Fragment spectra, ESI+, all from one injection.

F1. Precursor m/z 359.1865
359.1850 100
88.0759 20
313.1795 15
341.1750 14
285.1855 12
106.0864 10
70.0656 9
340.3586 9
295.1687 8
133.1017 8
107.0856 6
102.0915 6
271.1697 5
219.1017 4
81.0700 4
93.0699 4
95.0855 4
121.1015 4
Losses from the precursor: H2O to 341.1750, C2H2O3 to 285.1855. Low-mass fragments fit 133.1017 C10H13+, 121.1015 C9H13+, 107.0856 C8H11+, 106.0864 C4H12NO2+, 95.0855 C7H11+, 93.0699 C7H9+, 88.0759 C4H10NO+, 81.0700 C6H9+, 70.0656 C4H8N+. Commonly read as 70.0656 (proline immonium), though other structures fit. Eluted at 11.0 min.

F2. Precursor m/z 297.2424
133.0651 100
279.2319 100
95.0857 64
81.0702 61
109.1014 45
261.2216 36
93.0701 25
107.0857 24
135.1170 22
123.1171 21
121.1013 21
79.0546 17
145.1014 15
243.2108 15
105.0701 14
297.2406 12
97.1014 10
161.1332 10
Composition C18H33O3+; not identified further. A better scan would help confirm this. Eluted at 11.1 min.
Fragment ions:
- 79.0546 C6H7+
- 81.0702 C6H9+
- 93.0701 C7H9+
- 95.0857 C7H11+
- 97.1014 C7H13+
- 105.0701 C8H9+
- 107.0857 C8H11+
- 109.1014 C8H13+
- 121.1013 C9H13+
- 123.1171 C9H15+
- 133.0651 C9H9O+
- 135.1170 C10H15+
- 145.1014 C11H13+
- 161.1332 C12H17+
- 243.2108 C18H27+
- 261.2216 C18H29O+
- 279.2319 C18H31O2+
- 297.2406 precursor

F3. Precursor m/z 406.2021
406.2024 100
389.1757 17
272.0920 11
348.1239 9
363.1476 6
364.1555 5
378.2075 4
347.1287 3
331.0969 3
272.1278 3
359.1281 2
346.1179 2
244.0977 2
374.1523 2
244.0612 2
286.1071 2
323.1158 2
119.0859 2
Losses from the precursor: NH3 to 389.1757, CO to 378.2075, C3H6 to 364.1555, C3H9N to 347.1287. Ranked ion formulas (unconfirmed): C25H28NO4+ 0.83; C17H32N3O6S+ 0.15. If C25H28NO4+: fragments: 389.1757 C25H25O4+, 378.2075 C24H28NO3+, 364.1555 C22H22NO4+, 348.1239 C21H18NO4+, 347.1287 C22H19O4+, 286.1071 C16H16NO4+, 272.1278 C16H18NO3+, 272.0920 C15H14NO4+, 244.0977 C14H14NO3+, 244.0612 C13H10NO4+, 119.0859 C9H11+. Eluted at 11.2 min.

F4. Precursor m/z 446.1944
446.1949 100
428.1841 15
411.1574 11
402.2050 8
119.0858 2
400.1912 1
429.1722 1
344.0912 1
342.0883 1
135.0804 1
Losses from the precursor: H2O to 428.1841, H2O + NH3 to 411.1574, CO2 to 402.2050. Low-mass fragments fit 119.0858 C9H11+. Ranked ion formulas (unconfirmed): C20H33NO8P+ 0.42; C21H33ClNO7+ 0.29; C25H29NNaO5+ 0.17. Eluted at 11.2 min.

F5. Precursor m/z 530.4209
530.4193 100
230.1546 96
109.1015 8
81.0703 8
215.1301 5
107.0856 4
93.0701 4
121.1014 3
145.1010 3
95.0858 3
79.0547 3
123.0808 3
Best ion formula, uncertain: C33H56NO4+. Eluted at 11.4 min.
Fragment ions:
- 81.0703 C6H9+
- 107.0856 C8H11+
- 109.1015 C8H13+
- 230.1546 C15H20NO+
- 530.4193 precursor

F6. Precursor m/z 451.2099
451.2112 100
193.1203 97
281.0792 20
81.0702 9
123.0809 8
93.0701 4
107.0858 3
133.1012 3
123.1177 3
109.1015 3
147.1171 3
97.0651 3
Best ion formula, uncertain: C25H32NaO6+. Eluted at 11.4 min.
Fragment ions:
- 81.0702 C6H9+
- 93.0701 C7H9+
- 123.0809 C8H11O+
- 193.1203 C10H18NaO2+
- 281.0792 C15H14NaO4+
- 451.2112 precursor

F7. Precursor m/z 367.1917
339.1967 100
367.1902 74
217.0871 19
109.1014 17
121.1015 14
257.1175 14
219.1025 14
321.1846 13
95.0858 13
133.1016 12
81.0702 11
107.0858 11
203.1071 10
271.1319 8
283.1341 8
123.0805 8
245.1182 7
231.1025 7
Best ion formula, uncertain: C23H27O4+. This ion alone may not settle the call. Eluted at 11.6 min.
Fragment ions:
- 81.0702 C6H9+
- 95.0858 C7H11+
- 107.0858 C8H11+
- 109.1014 C8H13+
- 121.1015 C9H13+
- 123.0805 C8H11O+
- 133.1016 C10H13+
- 203.1071 C13H15O2+
- 217.0871 C13H13O3+
- 219.1025 C13H15O3+
- 231.1025 C14H15O3+
- 245.1182 C15H17O3+
- 257.1175 C16H17O3+
- 271.1319 C17H19O3+
- 283.1341 C18H19O3+
- 321.1846 C22H25O2+
- 339.1967 C22H27O3+
- 367.1902 precursor

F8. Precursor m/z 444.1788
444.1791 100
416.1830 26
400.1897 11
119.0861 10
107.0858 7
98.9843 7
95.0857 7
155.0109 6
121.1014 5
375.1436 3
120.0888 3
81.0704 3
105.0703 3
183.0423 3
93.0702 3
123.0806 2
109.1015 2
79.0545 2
Best ion formula, uncertain: C25H27NNaO5+. This ion alone may not settle the call. Eluted at 11.7 min.
Fragment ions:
- 79.0545 C6H7+
- 81.0704 C6H9+
- 93.0702 C7H9+
- 95.0857 C7H11+
- 105.0703 C8H9+
- 107.0858 C8H11+
- 109.1015 C8H13+
- 119.0861 C9H11+
- 121.1014 C9H13+
- 123.0806 C8H11O+
- 183.0423 C10H8NaO2+
- 375.1436 C21H22NNaO4+•
- 400.1897 C24H27NNaO3+
- 416.1830 C24H27NNaO4+
- 444.1791 precursor

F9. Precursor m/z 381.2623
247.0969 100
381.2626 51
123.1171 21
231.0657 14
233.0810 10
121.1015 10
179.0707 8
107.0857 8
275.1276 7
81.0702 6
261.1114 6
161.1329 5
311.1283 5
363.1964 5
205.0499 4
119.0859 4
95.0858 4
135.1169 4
Best ion formula, uncertain: C20H38NaO5+. This ion alone may not settle the call. Eluted at 11.7 min.

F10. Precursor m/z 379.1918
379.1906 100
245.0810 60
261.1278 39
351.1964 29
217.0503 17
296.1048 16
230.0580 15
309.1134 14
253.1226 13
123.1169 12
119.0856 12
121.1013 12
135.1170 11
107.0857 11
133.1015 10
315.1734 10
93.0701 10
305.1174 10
Losses from the precursor: CO to 351.1964. Ranked ion formulas (unconfirmed): C24H27O4+ 0.71. If C24H27O4+: assigned ions: 351.1964 C23H27O3+, 315.1734 C23H23O+, 309.1134 C19H17O4+, 305.1174 C20H17O3+, 261.1278 C19H17O+, 253.1226 C17H17O2+, 245.0810 C14H13O4+, 217.0503 C12H9O4+, 135.1170 C10H15+, 133.1015 C10H13+, 123.1169 C9H15+, 121.1013 C9H13+, 119.0856 C9H11+, 107.0857 C8H11+, 93.0701 C7H9+. Eluted at 11.9 min.

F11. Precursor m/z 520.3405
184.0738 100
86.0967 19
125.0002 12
Likely the lipid LPC 18:2 (C26H50NO7P, [M+H]+). Eluted at 12.0 min.
Fragment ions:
- 86.0967 C5H12N+
- 125.0002 C2H6O4P+
- 184.0738 C5H15NO4P+

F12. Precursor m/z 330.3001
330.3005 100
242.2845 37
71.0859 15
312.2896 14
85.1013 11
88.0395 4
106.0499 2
[M+H]+ of C19H39NO3; a weak lead is N-hexadecyl-2,3-dihydroxypropanamide, CCCCCCCCCCCCCCCCNC(=O)C(O)CO or something close to it. Eluted at 12.6 min.
Fragment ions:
- 71.0859 C5H11+
- 85.1013 C6H13+
- 88.0395 C3H6NO2+
- 106.0499 C3H8NO3+
- 242.2845 C16H36N+
- 312.2896 C19H38NO2+
- 330.3005 precursor
Chance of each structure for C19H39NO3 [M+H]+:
- N-hexadecyl-2,3-dihydroxypropanamide, CCCCCCCCCCCCCCCCNC(=O)C(O)CO, p=0.68
- not listed, p=0.32

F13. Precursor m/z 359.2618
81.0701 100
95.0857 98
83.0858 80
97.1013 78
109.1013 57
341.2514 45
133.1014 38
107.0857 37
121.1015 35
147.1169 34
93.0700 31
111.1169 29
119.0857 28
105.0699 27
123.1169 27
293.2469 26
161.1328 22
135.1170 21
Losses from the precursor: H2O to 341.2514. Ranked ion formulas (unconfirmed): C20H39O3S+ 0.71. If C20H39O3S+: main product ions: 341.2514 C20H37O2S+, 293.2469 C19H33O2+, 161.1328 C12H17+, 147.1169 C11H15+, 135.1170 C10H15+, 133.1014 C10H13+, 123.1169 C9H15+, 121.1015 C9H13+, 119.0857 C9H11+, 111.1169 C8H15+, 109.1013 C8H13+, 107.0857 C8H11+, 105.0699 C8H9+, 97.1013 C7H13+, 95.0857 C7H11+, 93.0700 C7H9+, 83.0858 C6H11+, 81.0701 C6H9+. Eluted at 12.7 min.

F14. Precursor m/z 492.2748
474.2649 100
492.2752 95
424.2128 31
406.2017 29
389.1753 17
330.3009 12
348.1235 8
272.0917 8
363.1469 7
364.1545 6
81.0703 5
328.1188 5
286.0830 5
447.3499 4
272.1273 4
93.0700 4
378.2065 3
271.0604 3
Best ion formula, uncertain: C30H38NO5+. Eluted at 12.7 min.
Fragment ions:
- 81.0703 C6H9+
- 272.0917 C15H14NO4+
- 328.1188 C18H18NO5+
- 348.1235 C21H18NO4+
- 364.1545 C22H22NO4+
- 389.1753 C25H25O4+
- 406.2017 C25H28NO4+
- 424.2128 C25H30NO5+
- 474.2649 C30H36NO4+
- 492.2752 precursor

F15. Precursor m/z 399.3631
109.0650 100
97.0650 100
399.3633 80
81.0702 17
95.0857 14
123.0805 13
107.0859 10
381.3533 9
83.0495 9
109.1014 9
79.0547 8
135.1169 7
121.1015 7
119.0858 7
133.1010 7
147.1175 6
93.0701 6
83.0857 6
[M+H]+ of C28H46O; best candidate, uncertain: campest-4-en-3-one, CC(C)C(C)CCC(C)C1CCC2C3CCC4=CC(=O)CCC4(C)C3CCC12C. Eluted at 12.7 min.
Fragment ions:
- 79.0547 C6H7+
- 81.0702 C6H9+
- 83.0495 C5H7O+
- 83.0857 C6H11+
- 93.0701 C7H9+
- 95.0857 C7H11+
- 97.0650 C6H9O+
- 107.0859 C8H11+
- 109.0650 C7H9O+
- 109.1014 C8H13+
- 119.0858 C9H11+
- 121.1015 C9H13+
- 123.0805 C8H11O+
- 133.1010 C10H13+
- 135.1169 C10H15+
- 147.1175 C11H15+
- 381.3533 C28H45+
- 399.3633 precursor
Chance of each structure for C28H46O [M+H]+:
- campest-4-en-3-one, CC(C)C(C)CCC(C)C1CCC2C3CCC4=CC(=O)CCC4(C)C3CCC12C, p=0.70
- CCC(C)CCCC(C)C1CCC2C3CCC4=CC(=O)CCC4(C)C3CCC12C, p=0.03
- not listed, p=0.27

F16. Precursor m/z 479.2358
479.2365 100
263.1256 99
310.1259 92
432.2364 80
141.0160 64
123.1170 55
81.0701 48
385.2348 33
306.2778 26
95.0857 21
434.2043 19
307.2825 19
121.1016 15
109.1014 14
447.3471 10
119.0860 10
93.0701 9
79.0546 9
Likely formula C22H36N2O8 ([M+Na]+, ion C22H36N2NaO8+). Eluted at 12.7 min.
Fragment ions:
- 79.0546 C6H7+
- 81.0701 C6H9+
- 93.0701 C7H9+
- 95.0857 C7H11+
- 109.1014 C8H13+
- 119.0860 C9H11+
- 121.1016 C9H13+
- 123.1170 C9H15+
- 141.0160 C4H6NaO4+
- 310.1259 C13H21NNaO6+
- 385.2348 C19H33N2O6+
- 434.2043 C20H31N2NaO7+•
- 479.2365 precursor

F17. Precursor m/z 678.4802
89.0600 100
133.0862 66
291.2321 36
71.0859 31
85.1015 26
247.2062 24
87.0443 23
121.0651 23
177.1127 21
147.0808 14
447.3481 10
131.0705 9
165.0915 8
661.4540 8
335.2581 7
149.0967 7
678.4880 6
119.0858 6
[M+NH4]+ of C35H64O11; a weak lead is CCCCCCCCCc1ccc(OCCOCCOCCOCCOCCOCCOCCOCCOCCOCCO)cc1 or something close to it. Class: Phenol ethers. Eluted at 12.8 min.
Fragment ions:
- 71.0859 C5H11+
- 85.1015 C6H13+
- 87.0443 C4H7O2+
- 89.0600 C4H9O2+
- 119.0858 C9H11+
- 121.0651 C8H9O+
- 131.0705 C6H11O3+
- 133.0862 C6H13O3+
- 147.0808 C10H11O+
- 149.0967 C10H13O+
- 165.0915 C10H13O2+
- 177.1127 C8H17O4+
- 247.2062 C17H27O+
- 291.2321 C19H31O2+
- 335.2581 C21H35O3+
- 661.4540 C35H65O11+
- 678.4880 precursor
Chance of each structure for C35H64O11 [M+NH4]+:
- CCCCCCCCCc1ccc(OCCOCCOCCOCCOCCOCCOCCOCCOCCOCCO)cc1, p=0.18
- CCCCCCC(C)(C)c1ccc(OCCOCCOCCOCCOCCOCCOCCOCCOCCOCCO)cc1, p=0.14
- CC(C)CC(C)CC(C)c1ccc(OCCOCCOCCOCCOCCOCCOCCOCCOCCOCCO)cc1, p=0.06
- not listed, p=0.62

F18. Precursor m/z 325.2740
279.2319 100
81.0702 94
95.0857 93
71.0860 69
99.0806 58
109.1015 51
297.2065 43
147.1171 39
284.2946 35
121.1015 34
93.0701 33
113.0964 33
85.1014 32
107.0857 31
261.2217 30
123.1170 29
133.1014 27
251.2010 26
Likely formula C20H36O3 ([M+H]+, ion C20H37O3+). Class: Fatty Acyls. Eluted at 12.8 min.
Fragment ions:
- 71.0860 C5H11+
- 81.0702 C6H9+
- 85.1014 C6H13+
- 93.0701 C7H9+
- 95.0857 C7H11+
- 99.0806 C6H11O+
- 107.0857 C8H11+
- 109.1015 C8H13+
- 113.0964 C7H13O+
- 121.1015 C9H13+
- 123.1170 C9H15+
- 133.1014 C10H13+
- 147.1171 C11H15+
- 251.2010 C16H27O2+
- 261.2217 C18H29O+
- 279.2319 C18H31O2+

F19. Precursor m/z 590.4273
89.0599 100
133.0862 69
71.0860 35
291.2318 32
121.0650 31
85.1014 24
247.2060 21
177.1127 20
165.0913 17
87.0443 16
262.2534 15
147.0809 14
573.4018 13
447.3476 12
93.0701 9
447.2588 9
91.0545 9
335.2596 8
[M+NH4]+ of C31H56O9; a weak lead is CCCCCCCCCc1ccc(OCCOCCOCCOCCOCCOCCOCCOCCO)cc1 or something close to it. Eluted at 12.8 min.
Fragment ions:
- 71.0860 C5H11+
- 85.1014 C6H13+
- 87.0443 C4H7O2+
- 91.0545 C7H7+
- 93.0701 C7H9+
- 121.0650 C8H9O+
- 147.0809 C10H11O+
- 165.0913 C10H13O2+
- 247.2060 C17H27O+
- 262.2534 C18H32N+
- 291.2318 C19H31O2+
- 447.2588 C22H39O9+
- 447.3476 C28H47O4+
- 573.4018 C31H57O9+
Chance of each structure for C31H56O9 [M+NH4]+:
- CCCCCCCCCc1ccc(OCCOCCOCCOCCOCCOCCOCCOCCO)cc1, p=0.30
- CCCCCCC(C)(C)c1ccc(OCCOCCOCCOCCOCCOCCOCCOCCO)cc1, p=0.20
- not listed, p=0.50

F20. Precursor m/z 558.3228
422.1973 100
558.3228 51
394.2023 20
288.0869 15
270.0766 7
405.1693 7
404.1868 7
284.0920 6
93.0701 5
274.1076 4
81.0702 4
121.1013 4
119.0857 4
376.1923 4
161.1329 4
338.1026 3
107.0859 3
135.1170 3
Ranked ion formulas (unconfirmed): C35H44NO5+ 0.56. If C35H44NO5+: fragments: 422.1973 C25H28NO5+, 405.1693 C25H25O5+, 404.1868 C25H26NO4+, 394.2023 C24H28NO4+, 288.0869 C15H14NO5+, 284.0920 C16H14NO4+, 274.1076 C15H16NO4+, 270.0766 C15H12NO4+, 121.1013 C9H13+, 119.0857 C9H11+, 93.0701 C7H9+, 81.0702 C6H9+. Eluted at 12.9 min.

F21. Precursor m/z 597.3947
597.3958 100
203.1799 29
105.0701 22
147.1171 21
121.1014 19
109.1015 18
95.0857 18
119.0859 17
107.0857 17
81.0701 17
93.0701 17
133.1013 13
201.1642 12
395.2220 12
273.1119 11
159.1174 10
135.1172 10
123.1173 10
Best ion formula, uncertain: C40H53O4+. Eluted at 13.0 min.
Fragment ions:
- 81.0701 C6H9+
- 93.0701 C7H9+
- 95.0857 C7H11+
- 105.0701 C8H9+
- 107.0857 C8H11+
- 109.1015 C8H13+
- 119.0859 C9H11+
- 121.1014 C9H13+
- 123.1173 C9H15+
- 133.1013 C10H13+
- 135.1172 C10H15+
- 147.1171 C11H15+
- 159.1174 C12H15+
- 201.1642 C15H21+
- 203.1799 C15H23+
- 273.1119 C16H17O4+
- 395.2220 C25H31O4+
- 597.3958 precursor

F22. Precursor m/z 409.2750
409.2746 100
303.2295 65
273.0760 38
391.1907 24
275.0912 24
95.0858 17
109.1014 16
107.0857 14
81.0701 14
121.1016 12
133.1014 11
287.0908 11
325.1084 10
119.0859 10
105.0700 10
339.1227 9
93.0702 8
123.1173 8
Best ion formula, uncertain: C27H37O3+. A better scan would help confirm this. Eluted at 13.0 min.

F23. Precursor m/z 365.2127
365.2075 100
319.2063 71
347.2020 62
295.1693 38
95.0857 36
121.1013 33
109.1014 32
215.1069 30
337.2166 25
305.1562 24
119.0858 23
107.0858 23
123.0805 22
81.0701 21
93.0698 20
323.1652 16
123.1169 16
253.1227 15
Losses from the precursor: H2O to 347.2020, C3H6 to 323.1652, CH2O2 to 319.2063. Ranked ion formulas (unconfirmed): C24H29O3+ 0.86. If C24H29O3+: peaks explained: 347.2020 C24H27O2+, 337.2166 C23H29O2+, 323.1652 C21H23O3+, 319.2063 C23H27O+, 295.1693 C20H23O2+, 253.1227 C17H17O2+, 215.1069 C14H15O2+, 123.1169 C9H15+, 123.0805 C8H11O+, 121.1013 C9H13+, 119.0858 C9H11+, 109.1014 C8H13+, 107.0858 C8H11+, 95.0857 C7H11+, 93.0698 C7H9+, 81.0701 C6H9+. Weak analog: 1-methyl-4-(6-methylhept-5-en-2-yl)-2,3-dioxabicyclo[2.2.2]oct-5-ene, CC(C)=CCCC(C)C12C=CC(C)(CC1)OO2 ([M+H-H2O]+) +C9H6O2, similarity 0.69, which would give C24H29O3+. Eluted at 13.1 min.

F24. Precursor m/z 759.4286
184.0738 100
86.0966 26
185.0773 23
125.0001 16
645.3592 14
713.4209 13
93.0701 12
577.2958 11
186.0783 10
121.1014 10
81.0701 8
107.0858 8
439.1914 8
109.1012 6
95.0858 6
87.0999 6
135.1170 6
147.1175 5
Losses from the precursor: CH2O2 to 713.4209. Low-mass fragments fit 147.1175 C11H15+, 135.1170 C10H15+, 121.1014 C9H13+, 109.1012 C8H13+, 107.0858 C8H11+, 95.0858 C7H11+, 93.0701 C7H9+, 86.0966 C5H12N+, 81.0701 C6H9+. Eluted at 13.1 min.

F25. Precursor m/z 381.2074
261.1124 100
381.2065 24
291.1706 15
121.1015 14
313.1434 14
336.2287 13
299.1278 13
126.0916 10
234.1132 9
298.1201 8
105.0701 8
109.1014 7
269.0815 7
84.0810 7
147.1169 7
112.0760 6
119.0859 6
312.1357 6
Low-mass fragments fit 147.1169 C11H15+, 121.1015 C9H13+, 119.0859 C9H11+, 112.0760 C6H10NO+, 109.1014 C8H13+, 105.0701 C8H9+, 84.0810 C5H10N+. Eluted at 13.2 min.

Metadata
Study organism: Solanum lycopersicum
Acquired on: Q Exactive
Method: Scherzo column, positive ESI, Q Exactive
Extract: methanol-water (1:1)
Material: soil
Data set: Tomato Endophyte Positive Mode
